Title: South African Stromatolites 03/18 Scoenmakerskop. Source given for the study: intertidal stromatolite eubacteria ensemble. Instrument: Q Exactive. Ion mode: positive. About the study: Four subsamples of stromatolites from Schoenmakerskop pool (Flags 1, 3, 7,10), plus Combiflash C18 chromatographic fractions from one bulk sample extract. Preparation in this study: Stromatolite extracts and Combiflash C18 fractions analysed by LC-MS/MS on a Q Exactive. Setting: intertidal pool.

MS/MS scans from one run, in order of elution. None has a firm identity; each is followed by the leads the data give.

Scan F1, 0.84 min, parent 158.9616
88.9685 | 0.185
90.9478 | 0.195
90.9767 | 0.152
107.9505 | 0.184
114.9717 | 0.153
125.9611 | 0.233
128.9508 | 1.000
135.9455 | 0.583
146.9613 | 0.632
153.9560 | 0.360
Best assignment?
Reads as inorganic or metal-containing ion.

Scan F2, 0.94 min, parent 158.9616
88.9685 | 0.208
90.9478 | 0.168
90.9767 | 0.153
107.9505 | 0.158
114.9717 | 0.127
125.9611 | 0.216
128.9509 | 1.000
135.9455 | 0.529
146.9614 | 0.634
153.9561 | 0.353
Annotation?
Reads as inorganic or metal-containing ion.

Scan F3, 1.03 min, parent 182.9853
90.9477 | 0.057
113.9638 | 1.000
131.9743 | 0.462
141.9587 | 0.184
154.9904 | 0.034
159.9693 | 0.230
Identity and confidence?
Reads as inorganic or metal-containing ion.

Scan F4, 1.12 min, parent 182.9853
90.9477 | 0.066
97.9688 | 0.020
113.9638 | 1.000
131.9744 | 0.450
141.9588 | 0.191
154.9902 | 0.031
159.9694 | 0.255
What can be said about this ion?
Reads as inorganic or metal-containing ion.

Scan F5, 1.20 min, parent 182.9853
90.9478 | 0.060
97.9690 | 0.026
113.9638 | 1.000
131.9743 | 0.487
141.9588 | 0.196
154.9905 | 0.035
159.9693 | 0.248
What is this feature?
Reads as inorganic or metal-containing ion.

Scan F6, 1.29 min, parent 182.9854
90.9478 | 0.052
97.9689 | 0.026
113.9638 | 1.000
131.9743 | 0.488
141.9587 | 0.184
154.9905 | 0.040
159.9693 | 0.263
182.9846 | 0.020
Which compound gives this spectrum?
Reads as inorganic or metal-containing ion.

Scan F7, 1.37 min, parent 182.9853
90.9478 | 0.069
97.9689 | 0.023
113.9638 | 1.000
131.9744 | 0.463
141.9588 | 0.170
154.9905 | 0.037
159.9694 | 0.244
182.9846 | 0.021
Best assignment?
Reads as inorganic or metal-containing ion.

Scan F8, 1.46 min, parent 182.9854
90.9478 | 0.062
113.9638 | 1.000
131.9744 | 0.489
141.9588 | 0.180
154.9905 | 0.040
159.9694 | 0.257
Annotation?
Reads as inorganic or metal-containing ion.

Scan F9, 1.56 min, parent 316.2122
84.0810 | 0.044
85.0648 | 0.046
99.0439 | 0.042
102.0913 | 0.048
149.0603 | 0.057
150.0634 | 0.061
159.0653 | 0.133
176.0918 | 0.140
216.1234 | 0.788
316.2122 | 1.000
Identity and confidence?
[M+H]+ of C16H29NO5; best candidate, uncertain: COC(=O)CCC(=O)OCCN1C(C)(C)CC(O)CC1(C)C.
Peaks: 316.2122 precursor; 216.1234 C10H18NO4+; 176.0918 C7H14NO4+; 159.0653 C7H11O4+; 149.0603 C9H9O2+; 102.0913 C5H12NO+; 99.0439 C5H7O2+; 85.0648 C5H9O+; 84.0810 C5H10N+
Possible structures for C16H29NO5 [M+H]+ (probability): COC(=O)CCC(=O)OCCN1C(C)(C)CC(O)CC1(C)C 0.64; C=C(CC(=O)OC)OOCCN1C(C)(C)CC(O)CC1(C)C 0.06; COC(=O)CCC(=O)OCCN1C(C)(C)CCC(O)C1(C)C 0.03; not listed 0.27

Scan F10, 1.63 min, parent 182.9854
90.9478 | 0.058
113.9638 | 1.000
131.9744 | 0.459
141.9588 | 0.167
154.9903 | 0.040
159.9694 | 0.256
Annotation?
Reads as inorganic or metal-containing ion.

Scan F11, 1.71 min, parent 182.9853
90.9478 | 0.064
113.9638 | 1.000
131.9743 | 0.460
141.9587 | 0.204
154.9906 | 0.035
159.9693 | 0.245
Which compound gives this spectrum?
Reads as inorganic or metal-containing ion.

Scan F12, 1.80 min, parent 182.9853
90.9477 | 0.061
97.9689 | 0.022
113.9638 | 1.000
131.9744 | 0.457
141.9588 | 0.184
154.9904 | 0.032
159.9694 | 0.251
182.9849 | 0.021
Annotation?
Reads as inorganic or metal-containing ion.

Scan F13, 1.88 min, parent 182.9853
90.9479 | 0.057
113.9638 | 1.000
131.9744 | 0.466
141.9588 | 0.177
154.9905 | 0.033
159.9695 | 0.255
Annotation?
Reads as inorganic or metal-containing ion.

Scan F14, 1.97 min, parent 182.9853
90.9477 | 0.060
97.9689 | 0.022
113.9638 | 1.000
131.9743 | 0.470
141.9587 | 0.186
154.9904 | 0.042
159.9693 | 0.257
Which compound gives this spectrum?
Reads as inorganic or metal-containing ion.

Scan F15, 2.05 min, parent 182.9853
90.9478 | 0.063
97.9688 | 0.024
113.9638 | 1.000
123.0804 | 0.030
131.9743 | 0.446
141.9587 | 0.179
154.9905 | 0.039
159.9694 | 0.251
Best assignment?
Reads as inorganic or metal-containing ion.

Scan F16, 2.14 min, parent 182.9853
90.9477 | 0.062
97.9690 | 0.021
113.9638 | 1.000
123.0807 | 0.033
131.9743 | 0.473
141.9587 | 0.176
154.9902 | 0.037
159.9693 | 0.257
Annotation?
Reads as inorganic or metal-containing ion.

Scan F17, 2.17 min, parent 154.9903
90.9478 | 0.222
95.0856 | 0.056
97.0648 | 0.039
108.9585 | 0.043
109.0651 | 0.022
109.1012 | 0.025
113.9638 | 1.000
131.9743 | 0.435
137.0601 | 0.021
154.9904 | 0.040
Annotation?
Reads as iron adduct ion (FeC4H7N2O+).

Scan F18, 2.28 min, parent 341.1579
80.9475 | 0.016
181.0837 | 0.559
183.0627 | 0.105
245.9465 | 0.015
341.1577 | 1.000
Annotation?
Ion formula probably C15H26NaO7+.
Peaks: 341.1577 precursor; 183.0627 C7H12NaO4+; 181.0837 C8H14NaO3+

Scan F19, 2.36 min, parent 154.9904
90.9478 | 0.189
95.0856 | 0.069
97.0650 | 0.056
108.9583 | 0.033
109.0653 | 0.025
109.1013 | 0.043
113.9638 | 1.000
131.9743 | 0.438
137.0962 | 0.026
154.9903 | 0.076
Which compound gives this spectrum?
Reads as iron adduct ion (FeC4H7N2O+).

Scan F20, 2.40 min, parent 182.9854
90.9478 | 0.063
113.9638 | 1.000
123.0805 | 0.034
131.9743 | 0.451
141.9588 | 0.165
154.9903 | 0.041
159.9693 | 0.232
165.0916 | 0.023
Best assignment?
Reads as inorganic or metal-containing ion.

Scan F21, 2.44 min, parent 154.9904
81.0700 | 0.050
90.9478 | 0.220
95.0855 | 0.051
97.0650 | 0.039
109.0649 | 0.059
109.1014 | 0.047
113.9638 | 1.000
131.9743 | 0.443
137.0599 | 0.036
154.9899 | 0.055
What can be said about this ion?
Reads as iron adduct ion (FeC4H7N2O+).

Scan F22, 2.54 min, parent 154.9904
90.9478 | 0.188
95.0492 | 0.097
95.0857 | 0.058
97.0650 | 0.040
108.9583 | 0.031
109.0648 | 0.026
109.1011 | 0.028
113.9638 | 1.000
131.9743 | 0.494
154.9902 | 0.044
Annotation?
Reads as iron adduct ion (FeC4H7N2O+).

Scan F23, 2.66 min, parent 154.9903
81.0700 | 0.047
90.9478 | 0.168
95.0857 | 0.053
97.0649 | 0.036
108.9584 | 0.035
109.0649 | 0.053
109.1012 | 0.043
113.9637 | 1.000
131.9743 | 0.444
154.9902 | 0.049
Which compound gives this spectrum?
Reads as iron adduct ion (FeC4H7N2O+).

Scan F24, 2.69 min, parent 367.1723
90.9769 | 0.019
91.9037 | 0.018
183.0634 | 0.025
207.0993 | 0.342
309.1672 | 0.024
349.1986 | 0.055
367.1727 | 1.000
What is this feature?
Ion formula probably C17H28NaO7+.
Peaks: 367.1727 precursor; 309.1672 C15H26NaO5+; 207.0993 C10H16NaO3+; 183.0634 C7H12NaO4+

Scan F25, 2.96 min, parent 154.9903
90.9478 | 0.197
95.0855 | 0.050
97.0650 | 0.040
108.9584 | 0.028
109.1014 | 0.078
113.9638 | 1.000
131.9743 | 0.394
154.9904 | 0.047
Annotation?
Reads as iron adduct ion (FeC4H7N2O+).

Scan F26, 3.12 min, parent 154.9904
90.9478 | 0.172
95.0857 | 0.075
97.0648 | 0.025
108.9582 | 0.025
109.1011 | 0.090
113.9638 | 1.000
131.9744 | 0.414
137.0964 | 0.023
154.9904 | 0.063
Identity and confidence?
Reads as iron adduct ion (FeC4H7N2O+).

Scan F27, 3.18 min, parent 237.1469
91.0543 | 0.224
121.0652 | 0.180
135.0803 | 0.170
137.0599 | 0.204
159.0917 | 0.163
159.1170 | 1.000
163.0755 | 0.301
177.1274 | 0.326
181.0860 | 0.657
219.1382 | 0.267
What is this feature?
Small ions: 159.1170 C12H15+, 135.0803 C9H11O+, 91.0543 C7H7+. Formula: undetermined. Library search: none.

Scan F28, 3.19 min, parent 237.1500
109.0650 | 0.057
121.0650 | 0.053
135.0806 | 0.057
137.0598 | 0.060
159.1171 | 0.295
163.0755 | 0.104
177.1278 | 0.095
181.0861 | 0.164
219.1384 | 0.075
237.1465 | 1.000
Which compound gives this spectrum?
Mass differences fit H2O to 219.1384, C2H4O2 to 177.1278. Small ions: 159.1171 C12H15+, 135.0806 C9H11O+, 121.0650 C8H9O+, 109.0650 C7H9O+. Formula: undetermined. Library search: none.

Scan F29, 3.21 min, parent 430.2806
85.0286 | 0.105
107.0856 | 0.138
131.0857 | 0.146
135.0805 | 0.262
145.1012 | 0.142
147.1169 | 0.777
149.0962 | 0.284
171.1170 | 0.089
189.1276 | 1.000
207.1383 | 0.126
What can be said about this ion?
Ion formula probably C22H40NO7+.
Peaks: 207.1383 C13H19O2+; 189.1276 C13H17O+; 171.1170 C13H15+; 149.0962 C10H13O+; 147.1169 C11H15+; 145.1012 C11H13+; 135.0805 C9H11O+; 131.0857 C10H11+; 107.0856 C8H11+; 85.0286 C4H5O2+

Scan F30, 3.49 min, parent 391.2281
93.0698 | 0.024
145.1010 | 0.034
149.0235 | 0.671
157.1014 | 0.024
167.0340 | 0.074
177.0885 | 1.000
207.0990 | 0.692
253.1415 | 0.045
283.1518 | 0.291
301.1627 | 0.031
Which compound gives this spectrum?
Likely Hexa(methoxymethyl)melamine, COCN(COC)c1nc(N(COC)COC)nc(N(COC)COC)n1 (C15H30N6O6, [M+H]+). Likely class: Organonitrogen compounds.
Peaks: 283.1518 C13H21N3O4+•; 207.0990 C8H11N6O+; 177.0885 C7H9N6+; 167.0340 C8H7O4+; 149.0235 C8H5O3+
Possible structures for C15H30N6O6 [M+H]+ (probability): Hexa(methoxymethyl)melamine, COCN(COC)c1nc(N(COC)COC)nc(N(COC)COC)n1 0.78; not listed 0.22

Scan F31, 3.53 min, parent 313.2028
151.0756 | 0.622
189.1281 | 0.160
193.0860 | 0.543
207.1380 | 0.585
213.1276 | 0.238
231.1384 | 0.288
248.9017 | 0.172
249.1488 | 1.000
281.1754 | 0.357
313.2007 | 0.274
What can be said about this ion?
Likely formula C17H28O5 ([M+H]+, ion C17H29O5+).
Peaks: 313.2007 precursor; 281.1754 C16H25O4+; 249.1488 C15H21O3+; 231.1384 C15H19O2+; 213.1276 C15H17O+; 207.1380 C13H19O2+; 151.0756 C9H11O2+
Possible structures for C17H28O5 [M+H]+ (probability): Arteether, CCOC1OC2OC3(C)CCC4C(C)CCC(C1C)C24OO3 0.11; methyl 9-(2-methoxy-3,4-dimethyl-5-oxofuran-2-yl)nonanoate, COC(=O)CCCCCCCCC1(OC)OC(=O)C(C)=C1C 0.10; not listed 0.79

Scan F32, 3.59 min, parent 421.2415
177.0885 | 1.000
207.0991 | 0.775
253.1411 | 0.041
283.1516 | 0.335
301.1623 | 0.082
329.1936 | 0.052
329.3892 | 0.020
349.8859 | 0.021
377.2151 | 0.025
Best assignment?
Likely COCOCN(COC)c1nc(N(COC)COC)nc(N(COC)COC)n1 (C16H32N6O7, [M+H]+). Likely class: Organonitrogen compounds.
Peaks: 329.1936 C13H25N6O4+; 301.1623 C11H21N6O4+; 207.0991 C8H11N6O+; 177.0885 C7H9N6+
Possible structures for C16H32N6O7 [M+H]+ (probability): COCOCN(COC)c1nc(N(COC)COC)nc(N(COC)COC)n1 0.76; not listed 0.24

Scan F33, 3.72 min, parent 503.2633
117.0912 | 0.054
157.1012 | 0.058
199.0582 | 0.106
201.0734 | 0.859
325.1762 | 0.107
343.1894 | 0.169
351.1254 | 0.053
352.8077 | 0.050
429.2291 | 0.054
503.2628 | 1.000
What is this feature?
Small ions: 157.1012 C12H13+, 117.0912 C6H13O2+. Formula: undetermined. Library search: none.

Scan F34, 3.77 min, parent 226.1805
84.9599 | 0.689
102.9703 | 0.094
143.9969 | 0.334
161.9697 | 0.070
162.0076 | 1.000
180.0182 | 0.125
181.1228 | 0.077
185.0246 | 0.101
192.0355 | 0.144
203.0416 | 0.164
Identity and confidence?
Ion formula probably C13H24NO2+. This scan alone may not settle the call. Some main peaks are unassigned, so the spectrum may be mixed.
